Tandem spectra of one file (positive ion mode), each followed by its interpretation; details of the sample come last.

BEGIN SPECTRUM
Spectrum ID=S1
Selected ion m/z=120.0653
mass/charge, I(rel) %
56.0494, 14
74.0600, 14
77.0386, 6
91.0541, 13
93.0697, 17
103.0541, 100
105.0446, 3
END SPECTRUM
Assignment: Composition C4H10NO3+; not identified further. The spectrum may be mixed. Retention 14.7 min. Energy setting: 50.

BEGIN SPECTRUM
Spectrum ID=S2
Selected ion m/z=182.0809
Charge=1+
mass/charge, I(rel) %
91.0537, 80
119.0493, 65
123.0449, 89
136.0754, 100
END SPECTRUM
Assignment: [M+H]+ of C9H11NO3; a weak lead is Tyrosine, NC(Cc1ccc(O)cc1)C(=O)O or something close to it. Retention 14.7 min. Energy setting: 50.
Assigned peaks: m/z 91.0537 C7H7+ loss of C2H5NO3 | m/z 119.0493 C8H7O+ loss of CH5NO2 | m/z 123.0449 C7H7O2+ loss of C2H5NO | m/z 136.0754 C8H10NO+ loss of CH2O2
Ranked candidates for C9H11NO3 [M+H]+: Tyrosine, NC(Cc1ccc(O)cc1)C(=O)O, p=0.43 | 3-Hydroxyphenylalanine, NC(Cc1cccc(O)c1)C(=O)O, p=0.06 | o-Tyrosine, NC(Cc1ccccc1O)C(=O)O, p=0.06 | not listed, p=0.45

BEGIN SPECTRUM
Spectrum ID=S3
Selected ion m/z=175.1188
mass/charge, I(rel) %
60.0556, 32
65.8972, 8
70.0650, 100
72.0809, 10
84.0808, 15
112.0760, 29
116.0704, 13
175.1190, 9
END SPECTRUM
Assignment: Tentatively Arginine, NC(N)=NCCCC(N)C(=O)O (C6H14N4O2, [M+H]+). Likely class: Carboxylic acids and derivatives. A better scan would help confirm this. Retention 14.7 min. Energy setting: 50.
Assigned peaks: m/z 70.0650 C4H8N+ loss of C2H7N3O2 | m/z 72.0809 C4H10N+ loss of C2H5N3O2 | m/z 84.0808 C5H10N+ loss of CH5N3O2 | m/z 116.0704 C5H10NO2+ loss of CH5N3 | m/z 175.1190 C6H15N4O2+ (precursor)
Ranked candidates for C6H14N4O2 [M+H]+: Arginine, NC(N)=NCCCC(N)C(=O)O, p=0.70 | not listed, p=0.30

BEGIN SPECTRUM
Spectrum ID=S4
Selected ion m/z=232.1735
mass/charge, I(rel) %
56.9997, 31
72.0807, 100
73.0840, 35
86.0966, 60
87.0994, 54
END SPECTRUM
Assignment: [M+H]+ of C11H22N2O3; a weak lead is ValylIsoleucine, CCC(C)C(NC(=O)C(N)C(C)C)C(=O)O or something close to it. Likely class: Carboxylic acids and derivatives. What was isolated is the M+1 isotope of that ion. Retention 14.7 min. Energy setting: 50.

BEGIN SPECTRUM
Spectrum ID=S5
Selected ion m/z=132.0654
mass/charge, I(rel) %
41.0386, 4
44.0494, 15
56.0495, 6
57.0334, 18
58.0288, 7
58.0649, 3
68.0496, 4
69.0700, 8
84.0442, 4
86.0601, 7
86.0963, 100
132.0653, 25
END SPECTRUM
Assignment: Composition C5H10NO3+; not identified further. Much of the strong signal is not assigned to this ion. The spectrum may be mixed. Retention 14.7 min. Energy setting: 50.

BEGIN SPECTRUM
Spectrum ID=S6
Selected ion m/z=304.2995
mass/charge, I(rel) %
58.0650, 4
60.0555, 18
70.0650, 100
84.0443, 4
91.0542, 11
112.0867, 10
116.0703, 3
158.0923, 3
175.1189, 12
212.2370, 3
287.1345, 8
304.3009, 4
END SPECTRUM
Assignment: [M]+ of C21H38N; a weak lead is Benzododecinium, CCCCCCCCCCCC[N+](C)(C)Cc1ccccc1 or something close to it. The spectrum may be mixed. Retention 14.7 min. Energy setting: 50.
Assigned peaks: m/z 70.0650 C4H8N+ | m/z 91.0542 C7H7+ | m/z 304.3009 C21H38N+ (precursor)
Ranked candidates for C21H38N [M]+: Benzododecinium, CCCCCCCCCCCC[N+](C)(C)Cc1ccccc1, p=0.68 | not listed, p=0.32

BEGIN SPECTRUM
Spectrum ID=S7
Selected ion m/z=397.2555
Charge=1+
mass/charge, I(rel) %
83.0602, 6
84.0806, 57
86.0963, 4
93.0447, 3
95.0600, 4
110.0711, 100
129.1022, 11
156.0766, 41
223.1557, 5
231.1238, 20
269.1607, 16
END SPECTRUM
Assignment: [M+H]+ of C18H32N6O4; a weak lead is CC(C)CC(NC(=O)C(Cc1cnc[nH]1)NC(=O)C(N)CCCCN)C(=O)O or something close to it. Likely class: Polypeptides. Retention 14.7 min. Energy setting: 50.
Assigned peaks: m/z 83.0602 C4H7N2+ | m/z 84.0806 C5H10N+ | m/z 95.0600 C5H7N2+ | m/z 110.0711 C5H8N3+ | m/z 129.1022 C6H13N2O+ | m/z 156.0766 C6H10N3O2+ | m/z 223.1557 C11H19N4O+ loss of C7H14N2O3 | m/z 269.1607 C12H21N4O3+ loss of C6H12N2O

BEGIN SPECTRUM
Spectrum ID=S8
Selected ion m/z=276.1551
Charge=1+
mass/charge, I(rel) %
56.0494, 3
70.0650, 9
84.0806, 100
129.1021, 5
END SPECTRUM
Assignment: [M+H]+ of C11H21N3O5; a weak lead is lysylglutamic acid, NCCCCC(N)C(=O)NC(CCC(=O)O)C(=O)O or something close to it. Likely class: Carboxylic acids and derivatives. Retention 14.7 min. Energy setting: 50.
Assigned peaks: m/z 70.0650 C4H8N+ | m/z 84.0806 C5H10N+ loss of C6H12N2O5 | m/z 129.1021 C6H13N2O+ loss of C5H9NO4
Ranked candidates for C11H21N3O5 [M+H]+: lysylglutamic acid, NCCCCC(N)C(=O)NC(CCC(=O)O)C(=O)O, p=0.54 | gamma-Glutamyllysine, NCCCCC(NC(=O)CCC(N)C(=O)O)C(=O)O, p=0.03 | not listed, p=0.43

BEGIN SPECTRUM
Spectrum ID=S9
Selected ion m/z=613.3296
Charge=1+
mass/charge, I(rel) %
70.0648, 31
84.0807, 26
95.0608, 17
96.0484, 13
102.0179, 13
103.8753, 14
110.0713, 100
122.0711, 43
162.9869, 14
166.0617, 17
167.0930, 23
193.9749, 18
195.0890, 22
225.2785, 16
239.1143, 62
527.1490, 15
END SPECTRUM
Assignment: C26H45N8O9+; most likely C26H44N8O9 as [M+H]+. No structure assigned. Likely class: Polypeptides. Retention 14.7 min. Energy setting: 50.
Assigned peaks: m/z 70.0648 C4H8N+ | m/z 84.0807 C5H10N+ | m/z 95.0608 C5H7N2+ | m/z 102.0179 C3H4NO3+ | m/z 110.0713 C5H8N3+ | m/z 122.0711 C6H8N3+ | m/z 162.9869 C4H3O7+ | m/z 166.0617 C7H8N3O2+ | m/z 167.0930 C7H11N4O+ | m/z 195.0890 C10H13NO3+• | m/z 239.1143 C10H15N4O3+

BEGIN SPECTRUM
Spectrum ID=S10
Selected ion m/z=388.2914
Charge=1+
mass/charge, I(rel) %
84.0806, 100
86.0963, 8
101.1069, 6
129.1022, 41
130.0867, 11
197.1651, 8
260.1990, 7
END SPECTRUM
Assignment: C18H38N5O4+; most likely C18H37N5O4 as [M+H]+. No structure assigned. Retention 14.7 min. Energy setting: 50.
Assigned peaks: m/z 84.0806 C5H10N+ | m/z 86.0963 C5H12N+ | m/z 101.1069 C5H13N2+ | m/z 129.1022 C6H13N2O+ | m/z 130.0867 C6H12NO2+ | m/z 197.1651 C11H21N2O+ loss of C7H17N3O3
Ranked candidates for C18H37N5O4 [M+H]+: lysylleucyllysine, CC(C)CC(NC(=O)C(N)CCCCN)C(=O)NC(CCCCN)C(=O)O, p=0.13 | leucyllysyllysine, CC(C)CC(N)C(=O)NC(CCCCN)C(=O)NC(CCCCN)C(=O)O, p=0.04 | lysylisoleucyllysine, CCC(C)C(NC(=O)C(N)CCCCN)C(=O)NC(CCCCN)C(=O)O, p=0.04 | not listed, p=0.79

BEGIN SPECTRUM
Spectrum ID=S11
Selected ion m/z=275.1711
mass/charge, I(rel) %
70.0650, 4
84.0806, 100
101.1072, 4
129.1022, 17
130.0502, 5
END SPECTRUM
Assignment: [M+H]+ of C11H22N4O4; a weak lead is Lys-Gln, NCCCCC(N)C(=O)NC(CCC(N)=O)C(=O)O or something close to it. Retention 14.7 min. Energy setting: 50.
Assigned peaks: m/z 70.0650 C4H8N+ | m/z 84.0806 C5H10N+ loss of C6H13N3O4 | m/z 129.1022 C6H13N2O+ loss of C5H10N2O3 | m/z 130.0502 C5H8NO3+ loss of C6H15N3O
Ranked candidates for C11H22N4O4 [M+H]+: Lys-Gln, NCCCCC(N)C(=O)NC(CCC(N)=O)C(=O)O, p=0.60 | not listed, p=0.40

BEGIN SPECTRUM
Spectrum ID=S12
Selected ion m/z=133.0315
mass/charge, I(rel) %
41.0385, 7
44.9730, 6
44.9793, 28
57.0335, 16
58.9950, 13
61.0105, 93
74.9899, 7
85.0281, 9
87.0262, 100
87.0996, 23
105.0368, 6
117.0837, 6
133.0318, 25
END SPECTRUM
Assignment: C5H9O2S+; most likely C5H8O2S as [M+H]+. No structure assigned. The spectrum may be mixed. Retention 14.7 min. Energy setting: 50.
Assigned peaks: m/z 41.0385 C3H5+ loss of C2H4O2S | m/z 44.9793 CHS+ loss of C4H8O2 | m/z 57.0335 C3H5O+ loss of C2H4OS | m/z 58.9950 C2H3S+ loss of C3H6O2 | m/z 61.0105 C2H5S+ loss of C3H4O2 | m/z 74.9899 C2H3OS+ loss of C3H6O | m/z 85.0281 C4H5O2+ loss of CH4S | m/z 87.0262 C4H7S+ loss of CH2O2 | m/z 105.0368 C4H9OS+ loss of CO | m/z 133.0318 C5H9O2S+ (precursor)
Ranked candidates for C5H8O2S [M+H]+: 3-methylsulfanyloxolan-2-one, CSC1CCOC1=O, p=0.19 | not listed, p=0.81

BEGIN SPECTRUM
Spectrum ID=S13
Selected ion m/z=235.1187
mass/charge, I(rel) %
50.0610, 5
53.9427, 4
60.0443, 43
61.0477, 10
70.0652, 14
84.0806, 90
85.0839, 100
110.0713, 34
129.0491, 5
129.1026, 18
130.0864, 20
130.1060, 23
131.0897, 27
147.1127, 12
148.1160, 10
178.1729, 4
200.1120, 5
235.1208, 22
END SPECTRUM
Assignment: Composition C11H15N4O2+; not identified further. Likely class: Carboxylic acids and derivatives. A better scan would help confirm this. The spectrum may be mixed. Retention 14.7 min. Energy setting: 50.
Assigned peaks: m/z 60.0443 C2H6NO+ loss of C9H9N3O | m/z 70.0652 C4H8N+ loss of C7H7N3O2 | m/z 84.0806 C5H10N+ loss of C6H5N3O2 | m/z 110.0713 C5H8N3+ loss of C6H7NO2 | m/z 130.0864 C6H12NO2+ loss of C5H3N3 | m/z 235.1208 C11H15N4O2+ (precursor)

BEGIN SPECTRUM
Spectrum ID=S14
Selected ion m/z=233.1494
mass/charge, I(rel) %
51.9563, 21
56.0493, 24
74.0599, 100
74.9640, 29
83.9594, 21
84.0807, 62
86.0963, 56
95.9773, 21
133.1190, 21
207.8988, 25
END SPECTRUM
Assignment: Fragments with one fitting formula: 86.0963 C5H12N+, 84.0807 C5H10N+, 74.0599 C3H8NO+, 56.0493 C3H6N+. No formula scored well. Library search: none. Retention 14.7 min. Energy setting: 50.

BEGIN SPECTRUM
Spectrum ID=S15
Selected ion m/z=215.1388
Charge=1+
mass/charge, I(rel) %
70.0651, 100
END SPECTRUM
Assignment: [M+H]+ of C10H18N2O3; probably H-Pro-Val-OH, CC(C)C(NC(=O)C1CCCN1)C(=O)O or a near isomer. Likely class: Carboxylic acids and derivatives. Retention 14.7 min. Energy setting: 50.
Assigned peaks: m/z 70.0651 C4H8N+ loss of C6H11NO3
Ranked candidates for C10H18N2O3 [M+H]+: H-Pro-Val-OH, CC(C)C(NC(=O)C1CCCN1)C(=O)O, p=0.78 | not listed, p=0.22

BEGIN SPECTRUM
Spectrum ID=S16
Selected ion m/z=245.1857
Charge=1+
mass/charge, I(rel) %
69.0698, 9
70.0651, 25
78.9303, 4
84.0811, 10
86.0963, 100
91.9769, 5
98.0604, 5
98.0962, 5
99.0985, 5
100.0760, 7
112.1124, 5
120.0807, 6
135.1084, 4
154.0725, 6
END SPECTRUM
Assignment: [M+H]+ of C12H24N2O3; a weak lead is H-Leu-Ile-OH, CCC(C)C(NC(=O)C(N)CC(C)C)C(=O)O or something close to it. Likely class: Carboxylic acids and derivatives. Retention 14.7 min. Energy setting: 50.
Assigned peaks: m/z 69.0698 C5H9+ loss of C7H16N2O3 | m/z 70.0651 C4H8N+ loss of C8H17NO3 | m/z 84.0811 C5H10N+ loss of C7H15NO3 | m/z 86.0963 C5H12N+ loss of C7H13NO3 | m/z 98.0604 C5H8NO+ loss of C7H17NO2 | m/z 98.0962 C6H12N+ loss of C6H13NO3 | m/z 100.0760 C5H10NO+ loss of C7H15NO2 | m/z 112.1124 C7H14N+ loss of C5H11NO3 | m/z 120.0807 C8H10N+ loss of C4H15NO3

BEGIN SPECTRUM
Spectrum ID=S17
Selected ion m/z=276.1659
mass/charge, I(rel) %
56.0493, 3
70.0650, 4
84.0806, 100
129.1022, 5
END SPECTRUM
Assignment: Candidate ion formulas, none certain: C10H22N5O4+, score 0.71. Top candidate: [M+H]+ of C10H21N5O4. Under C10H22N5O4+: fragments: 129.1022 C6H13N2O+, 84.0806 C5H10N+. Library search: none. The spectrum may be mixed. Retention 14.7 min. Energy setting: 50.

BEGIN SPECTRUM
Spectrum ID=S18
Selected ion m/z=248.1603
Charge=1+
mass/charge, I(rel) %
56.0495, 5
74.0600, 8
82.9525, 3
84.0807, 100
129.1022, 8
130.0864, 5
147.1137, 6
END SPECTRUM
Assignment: [M+H]+ of C10H21N3O4; probably Thr-Lys, CC(O)C(N)C(=O)NC(CCCCN)C(=O)O or a near isomer. Likely class: Carboxylic acids and derivatives. Retention 14.7 min. Energy setting: 50.
Assigned peaks: m/z 56.0495 C3H6N+ loss of C7H16N2O4 | m/z 74.0600 C3H8NO+ loss of C7H14N2O3 | m/z 84.0807 C5H10N+ loss of C5H12N2O4 | m/z 129.1022 C6H13N2O+ loss of C4H9NO3 | m/z 130.0864 C6H12NO2+ loss of C4H10N2O2
Ranked candidates for C10H21N3O4 [M+H]+: Thr-Lys, CC(O)C(N)C(=O)NC(CCCCN)C(=O)O, p=0.72 | not listed, p=0.28

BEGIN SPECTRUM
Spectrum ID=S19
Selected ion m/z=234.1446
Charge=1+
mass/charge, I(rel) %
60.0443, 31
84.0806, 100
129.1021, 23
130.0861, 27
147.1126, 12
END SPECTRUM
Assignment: [M+H]+ of C9H19N3O4; probably Seryl-lysine, NCCCCC(NC(=O)C(N)CO)C(=O)O or a near isomer. Likely class: Carboxylic acids and derivatives. Retention 14.7 min. Energy setting: 50.
Assigned peaks: m/z 60.0443 C2H6NO+ loss of C7H14N2O3 | m/z 84.0806 C5H10N+ loss of C4H10N2O4 | m/z 129.1021 C6H13N2O+ loss of C3H7NO3 | m/z 130.0861 C6H12NO2+ loss of C3H8N2O2 | m/z 147.1126 C6H15N2O2+ loss of C3H5NO2
Ranked candidates for C9H19N3O4 [M+H]+: Seryl-lysine, NCCCCC(NC(=O)C(N)CO)C(=O)O, p=0.78 | not listed, p=0.22

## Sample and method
Sample origin: Escherichia coli
Instrument: Thermo Orbitrap Exploris 240
Time: 2 h
Treatment: untreated growth control
Strain: clinical isolate
Material: culture supernatant
Sample: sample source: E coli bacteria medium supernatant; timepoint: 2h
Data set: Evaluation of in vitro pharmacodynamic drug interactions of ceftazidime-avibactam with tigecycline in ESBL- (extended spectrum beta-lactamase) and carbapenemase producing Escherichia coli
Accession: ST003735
